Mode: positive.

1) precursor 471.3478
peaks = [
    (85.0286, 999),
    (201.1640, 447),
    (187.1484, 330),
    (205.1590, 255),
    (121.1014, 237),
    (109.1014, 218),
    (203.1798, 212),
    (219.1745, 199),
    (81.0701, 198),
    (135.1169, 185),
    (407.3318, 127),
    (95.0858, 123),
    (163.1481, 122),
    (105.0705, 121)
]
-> [M+H]+ of C30H46O4; best candidate, uncertain: C=C(C)C1CCC2(C(=O)O)CCC3(C)C(CCC4C5(C)CCC(=O)C(C)(C)C5C(O)CC43C)C12. Likely class: Prenol lipids. Retention time: 6.4 min.
Assigned peaks: 81.0701 = C6H9+; 85.0286 = C4H5O2+; 95.0858 = C7H11+; 105.0705 = C8H9+; 109.1014 = C8H13+; 121.1014 = C9H13+; 135.1169 = C10H15+; 163.1481 = C12H19+; 187.1484 = C14H19+; 201.1640 = C15H21+; 203.1798 = C15H23+; 205.1590 = C14H21O+; 219.1745 = C15H23O+; 407.3318 = C29H43O+
Ranked candidates: C=C(C)C1CCC2(C(=O)O)CCC3(C)C(CCC4C5(C)CCC(=O)C(C)(C)C5C(O)CC43C)C12 as [M+H]+ 54%; euscaphic acid, CC1CCC2(C(=O)O)CCC3(C)C(=CCC4C5(C)CC(O)C(O)C(C)(C)C5CCC43C)C2C1(C)O as [M+H-H2O]+ 8%; Gypsogenin, CC1(C)CCC2(C(=O)O)CCC3(C)C(=CCC4C5(C)CCC(O)C(C)(C=O)C5CCC43C)C2C1 as [M+H]+ 8%; Lantanolic acid, CC1(C)CCC2(C(=O)O)CCC3(C)C(=CCC4C56CCC(O)(OC5)C(C)(C)C6CCC43C)C2C1 as [M+H]+ 4%; Lup-20(29)-en-28-oic acid, 2,3-dihydroxy-, C=C(C)C1CCC2(C(=O)O)CCC3(C)C(=CCC4C5(C)CC(O)C(O)C(C)(C)C5CCC43C)C12 as [M+H]+ 4%; something else 22%

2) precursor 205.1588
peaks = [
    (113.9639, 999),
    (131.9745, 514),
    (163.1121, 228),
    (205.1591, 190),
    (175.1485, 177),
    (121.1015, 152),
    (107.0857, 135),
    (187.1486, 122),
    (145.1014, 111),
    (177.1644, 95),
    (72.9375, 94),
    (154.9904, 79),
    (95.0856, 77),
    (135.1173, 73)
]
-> The ion is C14H21O+. Much of the strong signal is not assigned to this ion. Retention time: 6.5 min.

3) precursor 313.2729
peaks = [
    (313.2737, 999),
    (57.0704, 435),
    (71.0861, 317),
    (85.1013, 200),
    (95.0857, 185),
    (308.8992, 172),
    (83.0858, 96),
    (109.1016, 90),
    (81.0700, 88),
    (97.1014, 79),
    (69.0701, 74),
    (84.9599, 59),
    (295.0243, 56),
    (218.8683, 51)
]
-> Probably MG 16:0, C19H38O4, as [M+H-H2O]+. Retention time: 6.6 min.
Assigned peaks: 57.0704 = C4H9+; 69.0701 = C5H9+; 71.0861 = C5H11+; 81.0700 = C6H9+; 83.0858 = C6H11+; 85.1013 = C6H13+; 95.0857 = C7H11+; 97.1014 = C7H13+; 109.1016 = C8H13+; 313.2737 = C19H37O3+ (precursor)

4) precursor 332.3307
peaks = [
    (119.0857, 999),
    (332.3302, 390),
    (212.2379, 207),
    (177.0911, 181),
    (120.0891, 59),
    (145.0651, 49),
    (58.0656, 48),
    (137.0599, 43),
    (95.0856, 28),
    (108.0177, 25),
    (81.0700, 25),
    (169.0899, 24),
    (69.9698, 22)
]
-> [M]+ of C23H42N; a weak lead is dodecyl-[(4-ethylphenyl)methyl]-dimethylazanium, CCCCCCCCCCCC[N+](C)(C)Cc1ccc(CC)cc1 or something close to it. Retention time: 6.6 min.
Assigned peaks: 58.0656 = C3H8N+; 119.0857 = C9H11+; 212.2379 = C14H30N+; 332.3302 = C23H42N+ (precursor)
Ranked candidates for C23H42N [M]+: dodecyl-[(4-ethylphenyl)methyl]-dimethylazanium, CCCCCCCCCCCC[N+](C)(C)Cc1ccc(CC)cc1 56%; something else 44%

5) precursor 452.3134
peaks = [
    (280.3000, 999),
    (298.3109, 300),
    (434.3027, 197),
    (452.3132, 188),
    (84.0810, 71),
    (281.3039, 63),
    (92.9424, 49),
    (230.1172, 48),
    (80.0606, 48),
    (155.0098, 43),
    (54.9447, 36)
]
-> A weak lead: LPE O-17:1, C22H46NO6P, [M+H]+. Retention time: 6.6 min.
Assigned peaks: 84.0810 = C5H10N+; 155.0098 = C3H8O5P+; 280.3000 = C19H38N+; 298.3109 = C19H40NO+; 434.3027 = C22H45NO5P+; 452.3132 = C22H47NO6P+ (precursor)

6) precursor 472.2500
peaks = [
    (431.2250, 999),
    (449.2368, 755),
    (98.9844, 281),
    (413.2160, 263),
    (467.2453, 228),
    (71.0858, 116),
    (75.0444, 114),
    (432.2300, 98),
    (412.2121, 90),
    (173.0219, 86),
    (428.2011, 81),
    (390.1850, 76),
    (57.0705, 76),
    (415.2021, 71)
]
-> By mass alone: 75.0444 C3H7O2+, 71.0858 C5H11+, 57.0705 C4H9+. Retention time: 6.8 min.

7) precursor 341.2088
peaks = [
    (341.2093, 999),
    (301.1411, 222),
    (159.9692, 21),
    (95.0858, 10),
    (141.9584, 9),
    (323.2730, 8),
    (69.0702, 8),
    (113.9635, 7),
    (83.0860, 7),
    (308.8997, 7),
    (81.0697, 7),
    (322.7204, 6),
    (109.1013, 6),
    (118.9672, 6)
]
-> Best ion formula, uncertain: C20H30NaO3+. The call may need more than this one scan. Retention time: 6.8 min.

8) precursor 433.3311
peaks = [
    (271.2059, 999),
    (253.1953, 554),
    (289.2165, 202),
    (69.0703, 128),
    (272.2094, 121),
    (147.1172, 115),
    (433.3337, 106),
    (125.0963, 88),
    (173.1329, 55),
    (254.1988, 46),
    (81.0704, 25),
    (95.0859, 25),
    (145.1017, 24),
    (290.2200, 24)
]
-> [M+H]+ of C27H44O4; a weak lead is Gitogenin, CC1CCC2(OC1)OC1CC3C4CCC5CC(O)C(O)CC5(C)C4CCC3(C)C1C2C or something close to it. Retention time: 6.8 min.
Assigned peaks: 69.0703 = C5H9+; 125.0963 = C8H13O+; 147.1172 = C11H15+; 173.1329 = C13H17+; 271.2059 = C19H27O+; 289.2165 = C19H29O2+; 433.3337 = C27H45O4+ (precursor)
Ranked candidates for C27H44O4 [M+H]+: Gitogenin, CC1CCC2(OC1)OC1CC3C4CCC5CC(O)C(O)CC5(C)C4CCC3(C)C1C2C 39%; Rockogenin, CC1CCC2(OC1)OC1CC3C4CCC5CC(O)CCC5(C)C4CC(O)C3(C)C1C2C 7%; Chlorogenin, CC1CCC2(OC1)OC1CC3C4CC(O)C5CC(O)CCC5(C)C4CCC3(C)C1C2C 5%; 5beta-spirostan-1beta,3alpha-diol, CC1CCC2(OC1)OC1CC3C4CCC5CC(O)CC(O)C5(C)C4CCC3(C)C1C2C 4%; something else 45%

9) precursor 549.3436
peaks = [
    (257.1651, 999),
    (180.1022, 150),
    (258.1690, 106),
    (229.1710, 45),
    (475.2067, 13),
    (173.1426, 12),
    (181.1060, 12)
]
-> Ranked ion formulas (unconfirmed): C32H45N4O4+, score 0.10. Retention time: 6.8 min.

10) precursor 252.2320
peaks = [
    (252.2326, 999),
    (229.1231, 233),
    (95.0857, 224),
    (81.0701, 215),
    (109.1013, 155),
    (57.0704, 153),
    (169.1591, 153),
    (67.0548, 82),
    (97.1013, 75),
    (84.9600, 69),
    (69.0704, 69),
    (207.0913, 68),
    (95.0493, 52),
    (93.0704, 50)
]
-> Likely formula C16H29NO ([M+H]+, ion C16H30NO+). Retention time: 6.9 min.
Assigned peaks: 57.0704 = C4H9+; 67.0548 = C5H7+; 69.0704 = C5H9+; 81.0701 = C6H9+; 93.0704 = C7H9+; 95.0493 = C6H7O+; 95.0857 = C7H11+; 97.1013 = C7H13+; 109.1013 = C8H13+; 169.1591 = C11H21O+; 252.2326 = C16H30NO+ (precursor)

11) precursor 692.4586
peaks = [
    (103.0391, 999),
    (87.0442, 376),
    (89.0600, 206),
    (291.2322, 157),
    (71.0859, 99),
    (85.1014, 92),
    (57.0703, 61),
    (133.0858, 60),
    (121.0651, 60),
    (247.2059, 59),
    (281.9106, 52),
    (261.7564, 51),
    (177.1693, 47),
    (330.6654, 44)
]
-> [M+NH4]+ of C35H62O12; a weak lead is CCCCCCCCCc1ccc(OCCOCCOCCOCCOCCOCCOCCOCCOCCOCC(=O)O)cc1 or something close to it. Retention time: 6.9 min.
Assigned peaks: 57.0703 = C4H9+; 71.0859 = C5H11+; 85.1014 = C6H13+; 87.0442 = C4H7O2+; 89.0600 = C4H9O2+; 103.0391 = C4H7O3+; 121.0651 = C8H9O+; 133.0858 = C6H13O3+; 247.2059 = C17H27O+; 291.2322 = C19H31O2+
Ranked candidates for C35H62O12 [M+NH4]+: CCCCCCCCCc1ccc(OCCOCCOCCOCCOCCOCCOCCOCCOCCOCC(=O)O)cc1 42%; CCC(C)CCC(CC)c1ccc(OCCOCCOCCOCCOCCOCCOCCOCCOCCOCC(=O)O)cc1 6%; something else 52%

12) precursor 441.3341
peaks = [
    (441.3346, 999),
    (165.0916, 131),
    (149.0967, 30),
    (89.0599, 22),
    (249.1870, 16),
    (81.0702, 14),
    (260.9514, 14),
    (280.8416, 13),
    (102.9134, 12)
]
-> Best ion formula, uncertain: C27H46NaO3+. Retention time: 6.9 min.
Assigned peaks: 81.0702 = C6H9+; 149.0967 = C10H13O+; 165.0916 = C10H13O2+; 441.3346 = C27H46NaO3+ (precursor)
Ranked candidates for C27H46O3 [M+Na]+: CC(C)CCCC(C)C1CCC2C3C=CC4(OO)CC(O)CCC4(C)C3CCC12C 17%; 3-(4-octadecoxyphenyl)propanoic acid, CCCCCCCCCCCCCCCCCCOc1ccc(CCC(=O)O)cc1 4%; something else 79%

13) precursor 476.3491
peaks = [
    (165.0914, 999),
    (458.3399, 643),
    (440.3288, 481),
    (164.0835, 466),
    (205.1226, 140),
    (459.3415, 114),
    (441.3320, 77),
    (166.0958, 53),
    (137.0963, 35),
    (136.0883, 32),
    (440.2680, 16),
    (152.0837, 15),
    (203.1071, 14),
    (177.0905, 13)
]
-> Ranked ion formulas (unconfirmed): C25H51NO5P+, score 0.47; C27H46N3O4+, score 0.16. Neutral losses: H2O to 458.3399, 2 H2O to 440.3288. Retention time: 7.0 min.

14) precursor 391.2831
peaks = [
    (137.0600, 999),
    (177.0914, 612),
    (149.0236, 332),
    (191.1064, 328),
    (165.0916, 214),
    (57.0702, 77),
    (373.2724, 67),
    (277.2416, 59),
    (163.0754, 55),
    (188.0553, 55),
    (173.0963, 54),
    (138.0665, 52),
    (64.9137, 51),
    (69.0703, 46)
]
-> Likely formula C24H38O4 ([M+H]+, ion C24H39O4+). Retention time: 7.1 min.
Assigned peaks: 57.0702 = C4H9+; 69.0703 = C5H9+; 137.0600 = C8H9O2+; 149.0236 = C8H5O3+; 163.0754 = C10H11O2+; 165.0916 = C10H13O2+; 173.0963 = C12H13O+; 177.0914 = C11H13O2+; 191.1064 = C12H15O2+
Ranked candidates for C24H38O4 [M+H]+: Cc1cc(O)cc2c1OC(C)(CCCC(C)CCCC(C)CCC(=O)O)CC2 (in silico) 10%; something else 90%

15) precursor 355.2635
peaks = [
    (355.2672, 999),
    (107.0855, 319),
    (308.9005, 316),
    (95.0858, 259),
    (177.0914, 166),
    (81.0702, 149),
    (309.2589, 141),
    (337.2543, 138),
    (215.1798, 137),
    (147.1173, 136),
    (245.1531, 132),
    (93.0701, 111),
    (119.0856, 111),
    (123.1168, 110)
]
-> Neutral losses: H2O to 337.2543, CH2O2 to 309.2589. By mass alone: 147.1173 C11H15+, 123.1168 C9H15+, 119.0856 C9H11+, 107.0855 C8H11+, 95.0858 C7H11+, 93.0701 C7H9+, 81.0702 C6H9+. Retention time: 7.1 min.

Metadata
Source: Homo sapiens
Instrument: Q Exactive
Method: C18 RP-UHPLC Q Exactive positive
Material: feces
Study: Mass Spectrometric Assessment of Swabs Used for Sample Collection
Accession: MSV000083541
